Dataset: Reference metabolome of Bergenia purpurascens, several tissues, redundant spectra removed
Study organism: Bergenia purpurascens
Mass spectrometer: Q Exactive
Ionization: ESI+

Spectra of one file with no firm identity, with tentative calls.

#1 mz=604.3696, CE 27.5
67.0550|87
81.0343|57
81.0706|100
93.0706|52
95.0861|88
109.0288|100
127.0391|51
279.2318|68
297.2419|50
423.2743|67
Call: Tentative composition C30H54NO11+.
Peak assignments: 67.0550 = C5H7+ | 81.0343 = C5H5O+ | 81.0706 = C6H9+ | 93.0706 = C7H9+ | 95.0861 = C7H11+ | 109.0288 = C6H5O2+ | 127.0391 = C6H7O3+ | 279.2318 = C18H31O2+ | 297.2419 = C18H33O3+ | 423.2743 = C24H39O6+

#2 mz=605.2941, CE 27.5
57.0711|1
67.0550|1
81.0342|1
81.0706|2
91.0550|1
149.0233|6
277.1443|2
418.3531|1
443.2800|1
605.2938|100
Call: No confident formula. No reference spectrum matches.

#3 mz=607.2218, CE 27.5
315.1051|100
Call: Tentative composition C24H40NaO16+.
Peak assignments: 315.1051 = C12H20NaO8+

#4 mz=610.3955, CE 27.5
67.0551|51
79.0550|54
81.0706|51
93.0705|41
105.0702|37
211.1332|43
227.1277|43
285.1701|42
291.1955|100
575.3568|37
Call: C33H56NO9+; most likely C33H52O9 as [M+NH4]+. No structure assigned.
Peak assignments: 67.0551 = C5H7+ | 79.0550 = C6H7+ | 81.0706 = C6H9+ | 93.0705 = C7H9+ | 105.0702 = C8H9+ | 211.1332 = C12H19O3+ | 227.1277 = C12H19O4+ | 285.1701 = C15H25O5+ | 291.1955 = C18H27O3+ | 575.3568 = C33H51O8+ (loss of H2O + NH3)

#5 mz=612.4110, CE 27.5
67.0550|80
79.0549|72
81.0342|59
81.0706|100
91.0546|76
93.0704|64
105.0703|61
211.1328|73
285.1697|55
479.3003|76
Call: Tentative composition C33H58NO9+.
Peak assignments: 67.0550 = C5H7+ | 79.0549 = C6H7+ | 81.0342 = C5H5O+ | 81.0706 = C6H9+ | 91.0546 = C7H7+ | 93.0704 = C7H9+ | 105.0703 = C8H9+ | 211.1328 = C12H19O3+ | 285.1697 = C15H25O5+ | 479.3003 = C27H43O7+

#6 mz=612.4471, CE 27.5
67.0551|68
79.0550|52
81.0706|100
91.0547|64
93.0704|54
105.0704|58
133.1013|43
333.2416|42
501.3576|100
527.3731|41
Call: C34H62NO8+; most likely C34H58O8 as [M+NH4]+. No structure assigned.
Peak assignments: 67.0551 = C5H7+ | 79.0550 = C6H7+ | 81.0706 = C6H9+ | 91.0547 = C7H7+ | 93.0704 = C7H9+ | 105.0704 = C8H9+ | 133.1013 = C10H13+ | 333.2416 = C21H33O3+ | 501.3576 = C31H49O5+ | 527.3731 = C33H51O5+ (loss of CH11NO3)

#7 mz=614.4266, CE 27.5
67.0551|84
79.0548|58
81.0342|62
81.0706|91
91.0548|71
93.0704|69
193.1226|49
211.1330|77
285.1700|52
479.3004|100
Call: C33H60NO9+; most likely C33H56O9 as [M+NH4]+. No structure assigned.
Peak assignments: 67.0551 = C5H7+ | 79.0548 = C6H7+ | 81.0342 = C5H5O+ | 81.0706 = C6H9+ | 91.0548 = C7H7+ | 93.0704 = C7H9+ | 193.1226 = C12H17O2+ | 211.1330 = C12H19O3+ | 285.1700 = C15H25O5+

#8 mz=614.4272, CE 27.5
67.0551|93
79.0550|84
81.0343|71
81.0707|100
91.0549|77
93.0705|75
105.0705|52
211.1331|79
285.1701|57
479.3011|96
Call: Tentative composition C33H60NO9+.
Peak assignments: 67.0551 = C5H7+ | 79.0550 = C6H7+ | 81.0343 = C5H5O+ | 81.0707 = C6H9+ | 91.0549 = C7H7+ | 93.0705 = C7H9+ | 105.0705 = C8H9+ | 211.1331 = C12H19O3+ | 285.1701 = C15H25O5+
